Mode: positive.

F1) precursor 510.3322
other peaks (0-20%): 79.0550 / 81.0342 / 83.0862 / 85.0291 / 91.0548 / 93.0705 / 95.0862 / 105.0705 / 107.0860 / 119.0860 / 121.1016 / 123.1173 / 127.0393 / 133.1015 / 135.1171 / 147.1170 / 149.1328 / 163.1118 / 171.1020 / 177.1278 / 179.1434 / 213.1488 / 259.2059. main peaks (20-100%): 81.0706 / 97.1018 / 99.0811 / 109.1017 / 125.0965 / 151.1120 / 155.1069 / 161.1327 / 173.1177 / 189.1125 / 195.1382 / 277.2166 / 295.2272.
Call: Fragments with one fitting formula: 161.1327 C12H17+, 149.1328 C11H17+, 147.1170 C11H15+, 135.1171 C10H15+, 133.1015 C10H13+, 127.0393 C6H7O3+, 125.0965 C8H13O+, 123.1173 C9H15+, 121.1016 C9H13+, 119.0860 C9H11+, 109.1017 C8H13+, 107.0860 C8H11+, 105.0705 C8H9+, 99.0811 C6H11O+, 97.1018 C7H13+, 95.0862 C7H11+, 93.0705 C7H9+, 91.0548 C7H7+, 85.0291 C4H5O2+, 83.0862 C6H11+, 81.0706 C6H9+, 81.0342 C5H5O+, 79.0550 C6H7+. Formula: undetermined. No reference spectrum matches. Observed at 350 s.

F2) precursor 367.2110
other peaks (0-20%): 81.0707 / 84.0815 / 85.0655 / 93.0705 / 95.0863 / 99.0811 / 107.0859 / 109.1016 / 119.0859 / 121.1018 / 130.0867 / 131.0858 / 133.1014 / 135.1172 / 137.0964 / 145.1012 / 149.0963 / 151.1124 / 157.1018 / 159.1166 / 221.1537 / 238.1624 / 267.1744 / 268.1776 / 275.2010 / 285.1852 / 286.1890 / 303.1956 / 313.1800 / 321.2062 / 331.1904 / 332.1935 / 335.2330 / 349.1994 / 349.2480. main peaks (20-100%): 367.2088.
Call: Neutral losses: 2 H2O to 331.1904, 3 H2O to 313.1800, CH2O2 + H2O to 303.1956. Fragments with one fitting formula: 151.1124 C10H15O+, 145.1012 C11H13+, 133.1014 C10H13+, 131.0858 C10H11+, 130.0867 C6H12NO2+, 121.1018 C9H13+, 119.0859 C9H11+, 109.1016 C8H13+, 107.0859 C8H11+, 99.0811 C6H11O+, 95.0863 C7H11+, 93.0705 C7H9+, 84.0815 C5H10N+, 81.0707 C6H9+. Formula: undetermined. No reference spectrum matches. Observed at 351 s.

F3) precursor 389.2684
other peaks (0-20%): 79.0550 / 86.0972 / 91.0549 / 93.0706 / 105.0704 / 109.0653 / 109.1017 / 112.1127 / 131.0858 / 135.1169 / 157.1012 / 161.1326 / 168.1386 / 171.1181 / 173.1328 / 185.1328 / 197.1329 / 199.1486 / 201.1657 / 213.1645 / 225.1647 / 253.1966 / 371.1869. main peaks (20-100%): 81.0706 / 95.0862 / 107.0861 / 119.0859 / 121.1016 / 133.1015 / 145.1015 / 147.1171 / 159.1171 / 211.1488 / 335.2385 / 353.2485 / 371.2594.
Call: Neutral losses: H2O to 371.2594, 2 H2O to 353.2485, 3 H2O to 335.2385. Fragments with one fitting formula: 173.1328 C13H17+, 171.1181 C13H15+, 161.1326 C12H17+, 159.1171 C12H15+, 157.1012 C12H13+, 147.1171 C11H15+, 145.1015 C11H13+, 135.1169 C10H15+, 133.1015 C10H13+, 131.0858 C10H11+, 121.1016 C9H13+, 119.0859 C9H11+, 112.1127 C7H14N+, 109.1017 C8H13+, 109.0653 C7H9O+, 107.0861 C8H11+, 105.0704 C8H9+, 95.0862 C7H11+, 93.0706 C7H9+, 91.0549 C7H7+, 86.0972 C5H12N+, 81.0706 C6H9+, 79.0550 C6H7+. Formula: undetermined. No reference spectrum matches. Observed at 347 s.

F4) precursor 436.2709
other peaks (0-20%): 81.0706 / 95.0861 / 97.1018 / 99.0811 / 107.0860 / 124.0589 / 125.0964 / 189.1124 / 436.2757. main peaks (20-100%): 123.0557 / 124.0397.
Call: Fragments with one fitting formula: 125.0964 C8H13O+, 124.0397 C6H6NO2+, 123.0557 C6H7N2O+, 99.0811 C6H11O+, 97.1018 C7H13+. Formula: undetermined. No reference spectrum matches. Observed at 342 s.

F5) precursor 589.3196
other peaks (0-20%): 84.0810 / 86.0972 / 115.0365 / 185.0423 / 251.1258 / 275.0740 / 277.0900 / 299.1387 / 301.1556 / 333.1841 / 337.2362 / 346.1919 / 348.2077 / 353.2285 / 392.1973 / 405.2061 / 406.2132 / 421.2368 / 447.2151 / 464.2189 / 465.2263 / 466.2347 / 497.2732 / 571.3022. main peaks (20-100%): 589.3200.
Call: Best ion formula, uncertain: C27H50NaO12+. This ion alone may not settle the call. Observed at 350 s.

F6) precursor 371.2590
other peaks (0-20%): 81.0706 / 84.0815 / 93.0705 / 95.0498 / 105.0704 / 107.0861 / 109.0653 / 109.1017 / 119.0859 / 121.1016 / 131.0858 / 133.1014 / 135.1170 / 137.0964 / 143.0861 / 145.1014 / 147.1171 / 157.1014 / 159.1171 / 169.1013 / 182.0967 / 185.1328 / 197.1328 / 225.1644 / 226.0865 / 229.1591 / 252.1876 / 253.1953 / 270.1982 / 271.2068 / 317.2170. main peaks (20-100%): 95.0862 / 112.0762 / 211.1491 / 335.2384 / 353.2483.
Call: Neutral losses: H2O to 353.2483, 2 H2O to 335.2384. Fragments with one fitting formula: 169.1013 C13H13+, 159.1171 C12H15+, 157.1014 C12H13+, 147.1171 C11H15+, 145.1014 C11H13+, 143.0861 C11H11+, 135.1170 C10H15+, 133.1014 C10H13+, 131.0858 C10H11+, 121.1016 C9H13+, 119.0859 C9H11+, 112.0762 C6H10NO+, 109.1017 C8H13+, 109.0653 C7H9O+, 107.0861 C8H11+, 105.0704 C8H9+, 95.0862 C7H11+, 95.0498 C6H7O+, 93.0705 C7H9+, 84.0815 C5H10N+, 81.0706 C6H9+. Formula: undetermined. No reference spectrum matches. Observed at 359 s.

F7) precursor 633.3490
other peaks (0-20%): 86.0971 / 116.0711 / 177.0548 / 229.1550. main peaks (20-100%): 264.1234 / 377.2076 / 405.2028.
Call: Fragments with one fitting formula: 116.0711 C5H10NO2+, 86.0971 C5H12N+. Formula: undetermined. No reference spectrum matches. Observed at 360 s.

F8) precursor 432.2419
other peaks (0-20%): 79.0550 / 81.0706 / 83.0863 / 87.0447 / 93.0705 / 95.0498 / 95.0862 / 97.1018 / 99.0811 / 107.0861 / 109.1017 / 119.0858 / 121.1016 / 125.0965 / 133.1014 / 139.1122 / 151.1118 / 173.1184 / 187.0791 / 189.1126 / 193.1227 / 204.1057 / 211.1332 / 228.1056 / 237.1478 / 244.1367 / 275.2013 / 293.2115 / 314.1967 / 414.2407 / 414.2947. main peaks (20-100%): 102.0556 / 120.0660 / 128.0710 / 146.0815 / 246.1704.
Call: Ion C21H38NO6S+, likely [M+H]+ of C21H37NO6S; structure open. Estimated probability 0.71. Observed at 340 s.
Annotated peaks: m/z 81.0706 C6H9+ | m/z 83.0863 C6H11+ | m/z 87.0447 C4H7O2+ | m/z 93.0705 C7H9+ | m/z 95.0862 C7H11+ | m/z 97.1018 C7H13+ | m/z 102.0556 C4H8NO2+ | m/z 107.0861 C8H11+ | m/z 109.1017 C8H13+ | m/z 120.0660 C4H10NO3+ | m/z 125.0965 C8H13O+ | m/z 128.0710 C6H10NO2+ | m/z 139.1122 C9H15O+ | m/z 146.0815 C6H12NO3+ | m/z 173.1184 C9H17O3+ | m/z 187.0791 C9H15O2S+ | m/z 189.1126 C9H17O4+ | m/z 193.1227 C12H17O2+ | m/z 204.1057 C9H18NO2S+ | m/z 211.1332 C12H19O3+ | m/z 228.1056 C11H18NO2S+ | m/z 244.1367 C12H22NO2S+ loss of C9H16O4 | m/z 246.1704 C12H24NO4+ loss of C9H14O2S | m/z 293.2115 C18H29O3+ loss of C3H9NO3S | m/z 314.1967 C16H28NO5+ loss of C5H10OS

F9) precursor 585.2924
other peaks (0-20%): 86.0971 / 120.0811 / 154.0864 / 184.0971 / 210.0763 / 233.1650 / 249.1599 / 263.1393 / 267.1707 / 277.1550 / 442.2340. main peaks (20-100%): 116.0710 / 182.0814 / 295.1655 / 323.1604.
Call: Ion C30H41N4O8+, likely [M+H]+ of C30H40N4O8; structure open. Estimated probability 0.76. Observed at 359 s.
Annotated peaks: m/z 86.0971 C5H12N+ | m/z 116.0710 C5H10NO2+ | m/z 120.0811 C8H10N+ | m/z 154.0864 C8H12NO2+ | m/z 182.0814 C9H12NO3+ | m/z 184.0971 C9H14NO3+ | m/z 210.0763 C10H12NO4+ | m/z 233.1650 C14H21N2O+ | m/z 249.1599 C14H21N2O2+ | m/z 263.1393 C14H19N2O3+ | m/z 267.1707 C14H23N2O3+ | m/z 277.1550 C15H21N2O3+ | m/z 295.1655 C15H23N2O4+ | m/z 323.1604 C16H23N2O5+ | m/z 442.2340 C24H32N3O5+ loss of C6H9NO3

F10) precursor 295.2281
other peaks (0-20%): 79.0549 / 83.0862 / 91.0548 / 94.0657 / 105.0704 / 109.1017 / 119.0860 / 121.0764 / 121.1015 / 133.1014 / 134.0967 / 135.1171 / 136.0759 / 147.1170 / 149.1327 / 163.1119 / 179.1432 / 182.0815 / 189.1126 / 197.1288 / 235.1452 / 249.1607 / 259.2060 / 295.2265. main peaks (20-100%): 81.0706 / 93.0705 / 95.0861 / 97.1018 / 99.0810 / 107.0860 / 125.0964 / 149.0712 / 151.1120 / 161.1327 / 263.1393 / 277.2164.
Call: Ion formula C18H31O3+; adduct and structure open. Estimated probability 1.00. Observed at 356 s.
Annotated peaks: m/z 79.0549 C6H7+ | m/z 81.0706 C6H9+ | m/z 83.0862 C6H11+ | m/z 91.0548 C7H7+ | m/z 93.0705 C7H9+ | m/z 95.0861 C7H11+ | m/z 97.1018 C7H13+ loss of C11H18O3 | m/z 99.0810 C6H11O+ loss of C12H20O2 | m/z 105.0704 C8H9+ loss of C10H22O3 | m/z 107.0860 C8H11+ loss of C10H20O3 | m/z 109.1017 C8H13+ loss of C10H18O3 | m/z 119.0860 C9H11+ loss of C9H20O3 | m/z 121.1015 C9H13+ loss of C9H18O3 | m/z 125.0964 C8H13O+ loss of C10H18O2 | m/z 133.1014 C10H13+ loss of C8H18O3 | m/z 135.1171 C10H15+ loss of C8H16O3 | m/z 147.1170 C11H15+ loss of C7H16O3 | m/z 149.1327 C11H17+ loss of C7H14O3 | m/z 151.1120 C10H15O+ loss of C8H16O2 | m/z 161.1327 C12H17+ loss of C6H14O3 | m/z 163.1119 C11H15O+ loss of C7H16O2 | m/z 179.1432 C12H19O+ loss of C6H12O2 | m/z 259.2060 C18H27O+ loss of 2 H2O | m/z 277.2164 C18H29O2+ loss of H2O | m/z 295.2265 C18H31O3+ precursor

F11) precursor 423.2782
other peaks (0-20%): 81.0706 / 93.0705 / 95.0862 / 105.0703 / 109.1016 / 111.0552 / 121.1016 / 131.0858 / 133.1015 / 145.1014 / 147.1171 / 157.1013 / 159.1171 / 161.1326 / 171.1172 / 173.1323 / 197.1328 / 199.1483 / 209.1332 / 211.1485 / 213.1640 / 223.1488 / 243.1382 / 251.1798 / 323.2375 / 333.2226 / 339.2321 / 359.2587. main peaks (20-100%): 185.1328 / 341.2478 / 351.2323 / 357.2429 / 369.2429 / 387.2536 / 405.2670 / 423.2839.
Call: Neutral losses: H2O to 405.2670. Fragments with one fitting formula: 173.1323 C13H17+, 171.1172 C13H15+, 161.1326 C12H17+, 159.1171 C12H15+, 157.1013 C12H13+, 147.1171 C11H15+, 145.1014 C11H13+, 133.1015 C10H13+, 131.0858 C10H11+, 121.1016 C9H13+, 111.0552 C5H7N2O+, 109.1016 C8H13+, 105.0703 C8H9+, 95.0862 C7H11+, 93.0705 C7H9+, 81.0706 C6H9+. Formula candidates: C25H35N4O2+ (100% of fragment height). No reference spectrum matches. Observed at 359 s.

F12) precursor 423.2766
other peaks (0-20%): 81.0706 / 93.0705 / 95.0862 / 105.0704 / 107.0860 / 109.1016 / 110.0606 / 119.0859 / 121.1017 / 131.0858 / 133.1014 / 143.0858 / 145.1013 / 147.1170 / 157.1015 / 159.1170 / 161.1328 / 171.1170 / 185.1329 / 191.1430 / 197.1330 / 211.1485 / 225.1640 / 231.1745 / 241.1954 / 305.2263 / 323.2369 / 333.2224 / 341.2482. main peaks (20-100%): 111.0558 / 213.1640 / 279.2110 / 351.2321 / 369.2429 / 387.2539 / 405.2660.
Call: Ion C24H39O6+, likely [M+H]+ of C24H38O6; structure open. A better scan would help confirm this. Estimated probability 0.76. Observed at 343 s.
Annotated peaks: m/z 81.0706 C6H9+ | m/z 93.0705 C7H9+ | m/z 95.0862 C7H11+ | m/z 105.0704 C8H9+ | m/z 107.0860 C8H11+ | m/z 109.1016 C8H13+ | m/z 119.0859 C9H11+ | m/z 121.1017 C9H13+ | m/z 131.0858 C10H11+ | m/z 133.1014 C10H13+ | m/z 143.0858 C11H11+ | m/z 145.1013 C11H13+ | m/z 147.1170 C11H15+ | m/z 157.1015 C12H13+ | m/z 159.1170 C12H15+ | m/z 161.1328 C12H17+ | m/z 171.1170 C13H15+ | m/z 185.1329 C14H17+ | m/z 191.1430 C13H19O+ | m/z 197.1330 C15H17+ | m/z 211.1485 C16H19+ | m/z 213.1640 C16H21+ | m/z 225.1640 C17H21+ loss of C7H18O6 | m/z 231.1745 C16H23O+ loss of C8H16O5 | m/z 241.1954 C18H25+ loss of C6H14O6 | m/z 279.2110 C21H27+ loss of C3H12O6 | m/z 305.2263 C23H29+ loss of CH10O6 | m/z 323.2369 C23H31O+ loss of CH8O5 | m/z 333.2224 C24H29O+ loss of H10O5 | m/z 341.2482 C23H33O2+ loss of CH6O4 | m/z 351.2321 C24H31O2+ loss of H8O4 | m/z 369.2429 C24H33O3+ loss of 3 H2O | m/z 387.2539 C24H35O4+ loss of 2 H2O | m/z 405.2660 C24H37O5+ loss of H2O
Possible structures for C24H38O6 [M+H]+ (probability): CC(CCC(=O)O)C1CCC2C3C(O)CC4CC(O)CCC4(C)C3C(=O)C(O)C12C: 0.17 | CC(CCC(=O)O)C1CCC2C3C(=O)C(O)C4CC(O)CCC4(C)C3CC(O)C12C: 0.07 | CC(CCC(=O)O)C1CCC2C3C(O)CC4CC(O)CCC4(C)C3CC(=O)OC12C: 0.04 | something else: 0.72

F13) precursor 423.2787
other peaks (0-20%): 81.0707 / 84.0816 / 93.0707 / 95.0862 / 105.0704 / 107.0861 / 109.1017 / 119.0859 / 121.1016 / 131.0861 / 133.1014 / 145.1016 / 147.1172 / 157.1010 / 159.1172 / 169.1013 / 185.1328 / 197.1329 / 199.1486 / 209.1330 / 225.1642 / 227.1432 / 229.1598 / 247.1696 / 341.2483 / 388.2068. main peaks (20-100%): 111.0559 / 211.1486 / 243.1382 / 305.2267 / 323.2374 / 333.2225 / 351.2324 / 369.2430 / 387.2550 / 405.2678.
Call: Neutral losses: H2O to 405.2678. Fragments with one fitting formula: 169.1013 C13H13+, 159.1172 C12H15+, 157.1010 C12H13+, 147.1172 C11H15+, 145.1016 C11H13+, 133.1014 C10H13+, 131.0861 C10H11+, 121.1016 C9H13+, 119.0859 C9H11+, 111.0559 C5H7N2O+, 109.1017 C8H13+, 107.0861 C8H11+, 105.0704 C8H9+, 95.0862 C7H11+, 93.0707 C7H9+, 84.0816 C5H10N+, 81.0707 C6H9+. Formula: undetermined. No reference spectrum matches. Observed at 348 s.

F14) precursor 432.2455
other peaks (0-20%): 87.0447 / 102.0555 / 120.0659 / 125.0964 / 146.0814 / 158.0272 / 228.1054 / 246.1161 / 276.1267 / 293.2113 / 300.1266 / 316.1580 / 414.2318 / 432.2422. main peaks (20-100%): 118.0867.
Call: Fragments with one fitting formula: 146.0814 C6H12NO3+, 120.0659 C4H10NO3+, 118.0867 C5H12NO2+, 102.0555 C4H8NO2+. Formula: undetermined. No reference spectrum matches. Observed at 349 s.

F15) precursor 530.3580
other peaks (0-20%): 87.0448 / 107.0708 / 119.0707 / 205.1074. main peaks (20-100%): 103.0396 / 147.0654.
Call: Fragments with one fitting formula: 119.0707 C5H11O3+, 103.0396 C4H7O3+, 87.0448 C4H7O2+. Formula candidates: C30H48N3O5+ (97% of fragment height). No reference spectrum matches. Observed at 355 s.

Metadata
Organism: Mus musculus
Mass spectrometer: Q Exactive
Study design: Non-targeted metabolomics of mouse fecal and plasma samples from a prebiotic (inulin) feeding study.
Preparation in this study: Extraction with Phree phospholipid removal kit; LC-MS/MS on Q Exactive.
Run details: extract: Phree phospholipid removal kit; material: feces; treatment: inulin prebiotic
Dataset: Plasma and Fecal Samples
